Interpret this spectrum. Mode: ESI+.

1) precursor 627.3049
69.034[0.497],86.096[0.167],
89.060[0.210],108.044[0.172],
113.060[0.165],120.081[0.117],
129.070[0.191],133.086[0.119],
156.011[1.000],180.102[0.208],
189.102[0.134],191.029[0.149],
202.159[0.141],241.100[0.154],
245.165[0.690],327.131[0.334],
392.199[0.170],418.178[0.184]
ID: Fragments with one fitting formula: 133.086 C6H13O3+, 129.070 C10H9+, 120.081 C8H10N+, 113.060 C6H9O2+, 108.044 C6H6NO+, 89.060 C4H9O2+, 86.096 C5H12N+, 69.034 C4H5O+. Often a marker: 89.060 (polyethylene glycol unit), 86.096 (leucine or isoleucine immonium); isomers are possible. Formula: undetermined. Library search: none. Retention 4.2 min.

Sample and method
Source: Homo sapiens
Acquired on: Q Exactive
This injection: material: stool; treatment: stored dry (no buffer); method: C18 RP UHPLC positive, Q Exactive
Title: Neurogerm Core buffer-stored samples.
